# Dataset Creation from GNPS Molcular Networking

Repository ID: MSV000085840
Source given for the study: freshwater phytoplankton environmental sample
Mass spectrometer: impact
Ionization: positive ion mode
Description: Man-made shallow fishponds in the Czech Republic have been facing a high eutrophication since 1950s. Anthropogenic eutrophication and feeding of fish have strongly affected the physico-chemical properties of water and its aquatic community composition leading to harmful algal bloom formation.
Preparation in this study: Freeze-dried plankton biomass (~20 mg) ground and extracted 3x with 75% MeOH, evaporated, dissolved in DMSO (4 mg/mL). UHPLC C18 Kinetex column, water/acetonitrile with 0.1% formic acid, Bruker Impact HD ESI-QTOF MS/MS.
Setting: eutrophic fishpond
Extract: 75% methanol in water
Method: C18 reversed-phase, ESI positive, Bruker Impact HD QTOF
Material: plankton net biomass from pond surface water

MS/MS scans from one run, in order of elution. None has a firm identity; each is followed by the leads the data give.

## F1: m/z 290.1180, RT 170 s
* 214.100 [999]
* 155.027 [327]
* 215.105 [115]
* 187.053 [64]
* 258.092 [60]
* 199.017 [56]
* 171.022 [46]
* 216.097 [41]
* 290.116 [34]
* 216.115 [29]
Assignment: Formula candidates: C11H20N3O4S+, score 0.59. Top candidate: [M+H]+ of C11H19N3O4S. If C11H20N3O4S+: fragments: 258.092 C10H16N3O3S+, 216.097 C8H14N3O4+, 214.100 C9H16N3OS+, 187.053 C7H11N2O2S+, 171.022 C6H7N2O2S+, 155.027 C6H7N2OS+. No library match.

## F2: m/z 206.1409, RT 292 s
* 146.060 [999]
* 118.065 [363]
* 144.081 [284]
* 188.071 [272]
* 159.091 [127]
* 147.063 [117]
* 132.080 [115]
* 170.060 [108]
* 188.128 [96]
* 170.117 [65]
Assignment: Tentative composition C9H20NO4+. This scan alone may not settle the call. Much of the strong signal is not assigned to this ion.

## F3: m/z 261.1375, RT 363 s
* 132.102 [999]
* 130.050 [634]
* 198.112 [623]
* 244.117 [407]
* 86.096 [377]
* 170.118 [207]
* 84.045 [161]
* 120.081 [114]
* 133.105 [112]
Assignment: Low-mass fragments fit 170.118 C9H16NO2+, 132.102 C6H14NO2+, 120.081 C8H10N+, 86.096 C5H12N+, 84.045 C4H6NO+. Possible markers: 86.096 (leucine or isoleucine immonium), 84.045 (glutamate or glutamine fragment). No formula scored well. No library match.

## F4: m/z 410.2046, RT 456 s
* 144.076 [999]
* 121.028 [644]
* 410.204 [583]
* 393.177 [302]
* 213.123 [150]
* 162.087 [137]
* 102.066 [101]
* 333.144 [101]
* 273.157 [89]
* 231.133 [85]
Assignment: C18H28N5O6+; most likely C18H27N5O6 as [M+H]+. No structure assigned. Estimated probability 0.86.
Peak formulas, by exact mass: m/z 102.066 C3H8N3O+ | m/z 121.028 C7H5O2+ | m/z 144.076 C5H10N3O2+ | m/z 162.087 C5H12N3O3+ | m/z 213.123 C10H17N2O3+ | m/z 231.133 C10H19N2O4+ | m/z 333.144 C17H21N2O5+ loss of CH7N3O | m/z 393.177 C18H25N4O6+ loss of NH3 | m/z 410.204 C18H28N5O6+ (precursor)

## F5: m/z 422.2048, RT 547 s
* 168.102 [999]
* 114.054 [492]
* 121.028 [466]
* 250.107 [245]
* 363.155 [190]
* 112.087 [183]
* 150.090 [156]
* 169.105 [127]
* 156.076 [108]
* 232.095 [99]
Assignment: Low-mass fragments fit 114.054 C5H8NO2+. No formula scored well. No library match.

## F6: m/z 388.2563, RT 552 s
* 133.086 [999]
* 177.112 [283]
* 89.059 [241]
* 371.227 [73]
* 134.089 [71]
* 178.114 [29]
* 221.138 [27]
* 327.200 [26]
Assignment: [M+NH4]+ of C16H34O9, probably Octaethylene glycol, OCCOCCOCCOCCOCCOCCOCCOCCO. Estimated probability 0.87.
Ranked candidates for C16H34O9 [M+NH4]+: Octaethylene glycol, OCCOCCOCCOCCOCCOCCOCCOCCO, p=0.87 | something else, p=0.13
Peak formulas, by exact mass: m/z 89.059 C4H9O2+ | m/z 177.112 C8H17O4+ | m/z 371.227 C16H35O9+ loss of NH3

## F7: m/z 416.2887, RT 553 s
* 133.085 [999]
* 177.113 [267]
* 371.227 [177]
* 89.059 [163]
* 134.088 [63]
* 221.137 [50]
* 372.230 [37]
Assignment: C18H42NO9+; most likely C18H38O9 as [M+NH4]+. No structure assigned. Estimated probability 0.82.
Ranked candidates for C18H38O9 [M+NH4]+: 3,6,9,12,15,18,21,24-octaoxahexacosan-1-ol, CCOCCOCCOCCOCCOCCOCCOCCOCCO, p=0.41 | something else, p=0.59
Peak formulas, by exact mass: m/z 89.059 C4H9O2+ | m/z 177.113 C8H17O4+ | m/z 221.137 C10H21O5+ | m/z 371.227 C16H35O9+ loss of C2H7N

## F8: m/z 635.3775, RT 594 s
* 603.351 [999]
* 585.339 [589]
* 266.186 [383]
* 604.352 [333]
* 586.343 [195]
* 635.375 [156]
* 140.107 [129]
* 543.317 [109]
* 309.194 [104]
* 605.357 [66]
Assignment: Tentative composition C31H51N6O8+. Estimated probability 0.65.
Peak formulas, by exact mass: m/z 140.107 C8H14NO+ | m/z 266.186 C14H24N3O2+ | m/z 543.317 C29H43N4O6+ loss of C2H8N2O2 | m/z 585.339 C30H45N6O6+ loss of CH6O2 | m/z 603.351 C30H47N6O7+ loss of CH4O | m/z 635.375 C31H51N6O8+ (precursor)

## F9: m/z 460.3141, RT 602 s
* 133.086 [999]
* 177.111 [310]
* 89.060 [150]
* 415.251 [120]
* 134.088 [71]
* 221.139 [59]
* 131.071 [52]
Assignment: Tentatively PEG-10EO, CCOCCOCCOCCOCCOCCOCCOCCOCCOCCO (C20H42O10, [M+NH4]+). Estimated probability 0.53.
Ranked candidates for C20H42O10 [M+NH4]+: PEG-10EO, CCOCCOCCOCCOCCOCCOCCOCCOCCOCCO, p=0.53 | something else, p=0.47
Peak formulas, by exact mass: m/z 89.060 C4H9O2+ | m/z 177.111 C8H17O4+ | m/z 221.139 C10H21O5+ | m/z 415.251 C18H39O10+ loss of C2H7N

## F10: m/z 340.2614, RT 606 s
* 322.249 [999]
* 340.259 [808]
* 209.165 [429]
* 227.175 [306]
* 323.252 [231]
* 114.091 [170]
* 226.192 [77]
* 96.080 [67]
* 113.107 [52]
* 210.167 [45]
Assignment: [M+H]+ of C18H33N3O3, probably O=C1CCCCCNC(=O)CCCCCNC(=O)CCCCCN1. Class: Lactams. Estimated probability 0.75.
Ranked candidates for C18H33N3O3 [M+H]+: O=C1CCCCCNC(=O)CCCCCNC(=O)CCCCCN1, p=0.75 | something else, p=0.25
Peak formulas, by exact mass: m/z 96.080 C6H10N+ | m/z 113.107 C6H13N2+ | m/z 114.091 C6H12NO+ | m/z 209.165 C12H21N2O+ | m/z 226.192 C12H24N3O+ | m/z 227.175 C12H23N2O2+ | m/z 322.249 C18H32N3O2+ loss of H2O | m/z 340.259 C18H34N3O3+ (precursor)

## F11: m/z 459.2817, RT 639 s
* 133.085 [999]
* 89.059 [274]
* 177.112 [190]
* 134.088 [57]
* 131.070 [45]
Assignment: [M+H]+ of C20H42O11, probably decaethylene glycol, OCCOCCOCCOCCOCCOCCOCCOCCOCCOCCO. Estimated probability 0.80.
Ranked candidates for C20H42O11 [M+H]+: decaethylene glycol, OCCOCCOCCOCCOCCOCCOCCOCCOCCOCCO, p=0.80 | something else, p=0.20
Peak formulas, by exact mass: m/z 89.059 C4H9O2+ | m/z 131.070 C6H11O3+ | m/z 177.112 C8H17O4+

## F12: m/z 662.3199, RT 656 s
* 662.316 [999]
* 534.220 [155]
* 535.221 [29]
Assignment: C33H45N5NaO8+; most likely C33H45N5O8 as [M+Na]+. No structure assigned. Another ion of the same compound would help confirm this. Estimated probability 0.92.

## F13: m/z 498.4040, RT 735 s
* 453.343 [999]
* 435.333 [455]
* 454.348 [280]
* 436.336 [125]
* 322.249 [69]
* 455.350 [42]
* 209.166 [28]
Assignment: Mass differences fit C2H7N to 453.343. No formula scored well. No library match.

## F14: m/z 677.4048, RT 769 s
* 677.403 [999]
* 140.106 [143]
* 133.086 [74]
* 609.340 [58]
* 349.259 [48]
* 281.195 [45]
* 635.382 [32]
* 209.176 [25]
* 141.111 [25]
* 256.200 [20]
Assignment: C37H53N6O6+; most likely C37H52N6O6 as [M+H]+. No structure assigned. Class: Carboxylic acids and derivatives. Estimated probability 0.81.
Ranked candidates for C37H52N6O6 [M+H]+: Aeruginosin KB676, CC(C)=CCN(CCCCNC(=O)C1CC2CCC(O)CC2N1C(=O)C(Cc1ccccc1)NC(=O)C(O)Cc1ccc(O)cc1)C(=N)N, p=0.48 | something else, p=0.52
Peak formulas, by exact mass: m/z 140.106 C8H14NO+ | m/z 209.176 C11H21N4+ | m/z 256.200 C13H26N3O2+ | m/z 609.340 C32H45N6O6+ loss of C5H8 | m/z 635.382 C36H51N4O6+ loss of CH2N2 | m/z 677.403 C37H53N6O6+ (precursor)

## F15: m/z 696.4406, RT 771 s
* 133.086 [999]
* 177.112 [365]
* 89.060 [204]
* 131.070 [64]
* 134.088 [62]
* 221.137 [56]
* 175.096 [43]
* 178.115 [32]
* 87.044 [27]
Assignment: [M+NH4]+ of C30H62O16, probably HO-PEG15-OH, OCCOCCOCCOCCOCCOCCOCCOCCOCCOCCOCCOCCOCCOCCOCCO. Estimated probability 0.72.
Ranked candidates for C30H62O16 [M+NH4]+: HO-PEG15-OH, OCCOCCOCCOCCOCCOCCOCCOCCOCCOCCOCCOCCOCCOCCOCCO, p=0.72 | something else, p=0.28
Peak formulas, by exact mass: m/z 89.060 C4H9O2+ | m/z 131.070 C6H11O3+ | m/z 175.096 C8H15O4+ | m/z 177.112 C8H17O4+ | m/z 221.137 C10H21O5+

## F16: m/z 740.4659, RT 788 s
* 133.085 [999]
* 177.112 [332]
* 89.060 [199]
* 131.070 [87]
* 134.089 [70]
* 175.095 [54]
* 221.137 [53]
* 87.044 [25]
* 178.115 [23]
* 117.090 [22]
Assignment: Likely HO-PEG16-OH, OCCOCCOCCOCCOCCOCCOCCOCCOCCOCCOCCOCCOCCOCCOCCOCCO or a close isomer (C32H66O17, [M+NH4]+). Estimated probability 0.75.
Ranked candidates for C32H66O17 [M+NH4]+: HO-PEG16-OH, OCCOCCOCCOCCOCCOCCOCCOCCOCCOCCOCCOCCOCCOCCOCCOCCO, p=0.48 | CCOC(O)COCCOCCOCCOCCOCCOCCOCCOCCOCCOCCOCCOCCOCCOCCO, p=0.03 | something else, p=0.49
Peak formulas, by exact mass: m/z 89.060 C4H9O2+ | m/z 131.070 C6H11O3+ | m/z 177.112 C8H17O4+ | m/z 221.137 C10H21O5+

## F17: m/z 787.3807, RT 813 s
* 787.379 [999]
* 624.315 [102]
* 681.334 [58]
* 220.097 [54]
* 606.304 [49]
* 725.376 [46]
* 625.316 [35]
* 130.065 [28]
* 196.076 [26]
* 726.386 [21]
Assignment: Low-mass fragments fit 130.065 C9H8N+. Possible markers: 130.065 (indole methylene). No formula scored well. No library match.

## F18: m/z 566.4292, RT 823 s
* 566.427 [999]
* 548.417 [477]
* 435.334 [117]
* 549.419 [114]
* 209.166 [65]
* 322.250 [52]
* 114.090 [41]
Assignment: Tentatively O=C1CCCCCNC(=O)CCCCCNC(=O)CCCCCNC(=O)CCCCCNC(=O)CCCCCN1 (C30H55N5O5, [M+H]+). Class: Lactams. Estimated probability 0.62.
Ranked candidates for C30H55N5O5 [M+H]+: O=C1CCCCCNC(=O)CCCCCNC(=O)CCCCCNC(=O)CCCCCNC(=O)CCCCCN1, p=0.62 | something else, p=0.38
Peak formulas, by exact mass: m/z 114.090 C6H12NO+ | m/z 209.166 C12H21N2O+ | m/z 548.417 C30H54N5O4+ loss of H2O | m/z 566.427 C30H56N5O5+ (precursor)

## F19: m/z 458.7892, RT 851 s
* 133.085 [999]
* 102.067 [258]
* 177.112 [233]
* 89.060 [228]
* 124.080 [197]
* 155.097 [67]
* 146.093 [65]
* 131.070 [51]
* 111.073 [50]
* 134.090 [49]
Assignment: Low-mass fragments fit 131.070 C6H11O3+, 89.060 C4H9O2+. Possible markers: 89.060 (polyethylene glycol unit). No formula scored well. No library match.

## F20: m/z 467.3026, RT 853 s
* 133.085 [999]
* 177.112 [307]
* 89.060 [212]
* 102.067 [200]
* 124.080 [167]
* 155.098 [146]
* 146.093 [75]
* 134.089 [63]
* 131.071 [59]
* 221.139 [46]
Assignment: Low-mass fragments fit 131.071 C6H11O3+, 89.060 C4H9O2+. Possible markers: 89.060 (polyethylene glycol unit). No formula scored well. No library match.

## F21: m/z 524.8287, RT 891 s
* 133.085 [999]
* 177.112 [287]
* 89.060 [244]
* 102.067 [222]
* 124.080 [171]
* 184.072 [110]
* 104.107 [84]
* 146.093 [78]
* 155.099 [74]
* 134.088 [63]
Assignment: Low-mass fragments fit 104.107 C5H14NO+, 89.060 C4H9O2+. Possible markers: 89.060 (polyethylene glycol unit). No formula scored well. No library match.

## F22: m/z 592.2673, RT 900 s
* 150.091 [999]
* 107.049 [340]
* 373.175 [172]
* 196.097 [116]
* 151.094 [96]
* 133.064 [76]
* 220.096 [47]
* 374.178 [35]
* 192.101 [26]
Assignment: Likely CC(=O)NC(CCc1ccc(O)cc1)C(=O)NC(CCc1ccc(O)cc1)C(=O)NC(CCc1ccc(O)cc1)C(=O)O or a close isomer (C32H37N3O8, [M+H]+). Estimated probability 0.72.
Ranked candidates for C32H37N3O8 [M+H]+: CC(=O)NC(CCc1ccc(O)cc1)C(=O)NC(CCc1ccc(O)cc1)C(=O)NC(CCc1ccc(O)cc1)C(=O)O, p=0.72 | something else, p=0.28
Peak formulas, by exact mass: m/z 107.049 C7H7O+ | m/z 133.064 C9H9O+ | m/z 150.091 C9H12NO+ | m/z 196.097 C10H14NO3+ | m/z 220.096 C12H14NO3+ | m/z 373.175 C20H25N2O5+

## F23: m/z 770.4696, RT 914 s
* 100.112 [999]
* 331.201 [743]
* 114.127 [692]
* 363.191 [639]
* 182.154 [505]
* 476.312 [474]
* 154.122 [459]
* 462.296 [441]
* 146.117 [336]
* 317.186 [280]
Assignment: Low-mass fragments fit 114.127 C7H16N+, 100.112 C6H14N+. No formula scored well. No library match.

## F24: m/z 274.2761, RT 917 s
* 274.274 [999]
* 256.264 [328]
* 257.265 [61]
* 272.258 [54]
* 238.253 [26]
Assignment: Tentative composition C16H36NO2+. Estimated probability 0.90.
Peak formulas, by exact mass: m/z 238.253 C16H32N+ loss of 2 H2O | m/z 256.264 C16H34NO+ loss of H2O | m/z 274.274 C16H36NO2+ (precursor)

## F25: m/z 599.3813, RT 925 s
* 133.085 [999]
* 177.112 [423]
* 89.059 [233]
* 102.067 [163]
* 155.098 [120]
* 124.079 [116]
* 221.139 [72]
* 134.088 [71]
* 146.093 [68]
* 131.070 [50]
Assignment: Low-mass fragments fit 131.070 C6H11O3+, 89.059 C4H9O2+. Possible markers: 89.059 (polyethylene glycol unit). No formula scored well. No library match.

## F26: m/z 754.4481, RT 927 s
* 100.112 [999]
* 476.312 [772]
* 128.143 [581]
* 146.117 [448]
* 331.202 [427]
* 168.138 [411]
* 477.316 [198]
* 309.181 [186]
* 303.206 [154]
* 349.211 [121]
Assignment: Low-mass fragments fit 128.143 C8H18N+, 100.112 C6H14N+. No formula scored well. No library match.

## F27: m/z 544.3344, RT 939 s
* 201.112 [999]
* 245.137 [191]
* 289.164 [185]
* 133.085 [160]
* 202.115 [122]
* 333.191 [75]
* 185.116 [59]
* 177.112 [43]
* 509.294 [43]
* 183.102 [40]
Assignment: Tentatively O=C(CCCCCCC(=O)OCCOCCOCCOCCO)OCCOCCOCCOCCO (C24H46O12, [M+NH4]+). Estimated probability 0.59.
Ranked candidates for C24H46O12 [M+NH4]+: O=C(CCCCCCC(=O)OCCOCCOCCOCCO)OCCOCCOCCOCCO, p=0.59 | something else, p=0.41
Peak formulas, by exact mass: m/z 177.112 C8H17O4+ | m/z 185.116 C10H17O3+ | m/z 201.112 C10H17O4+ | m/z 245.137 C12H21O5+ | m/z 289.164 C14H25O6+ | m/z 509.294 C24H45O11+ loss of H2O + NH3

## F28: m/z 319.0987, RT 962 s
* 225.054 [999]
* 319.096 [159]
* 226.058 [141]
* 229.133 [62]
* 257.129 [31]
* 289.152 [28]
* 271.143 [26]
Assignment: Tentatively Phenolphthalein, O=C1OC(c2ccc(O)cc2)(c2ccc(O)cc2)c2ccccc21 or a related isomer (C20H14O4, [M+H]+). Estimated probability 0.53.
Ranked candidates for C20H14O4 [M+H]+: Phenolphthalein, O=C1OC(c2ccc(O)cc2)(c2ccc(O)cc2)c2ccccc21, p=0.49 | Diphenyl-phthalate, O=C(Oc1ccccc1)c1ccccc1C(=O)Oc1ccccc1, p=0.03 | something else, p=0.48
Peak formulas, by exact mass: m/z 225.054 C14H9O3+ loss of C6H6O | m/z 319.096 C20H15O4+ (precursor)

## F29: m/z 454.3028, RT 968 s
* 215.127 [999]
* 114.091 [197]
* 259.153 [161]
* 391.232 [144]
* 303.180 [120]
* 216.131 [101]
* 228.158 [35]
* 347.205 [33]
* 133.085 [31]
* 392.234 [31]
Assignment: C21H44NO9+; most likely C21H40O9 as [M+NH4]+. No structure assigned. Estimated probability 0.74.
Peak formulas, by exact mass: m/z 215.127 C11H19O4+ | m/z 391.232 C19H35O8+ loss of C2H9NO

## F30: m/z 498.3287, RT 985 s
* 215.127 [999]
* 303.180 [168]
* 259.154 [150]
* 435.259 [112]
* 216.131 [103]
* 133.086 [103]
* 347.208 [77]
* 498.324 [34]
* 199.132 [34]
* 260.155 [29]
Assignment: C23H48NO10+; most likely C23H44O10 as [M+NH4]+. No structure assigned. Estimated probability 0.75.
Peak formulas, by exact mass: m/z 215.127 C11H19O4+ | m/z 259.154 C13H23O5+ | m/z 435.259 C21H39O9+ loss of C2H9NO | m/z 498.324 C23H48NO10+ (precursor)
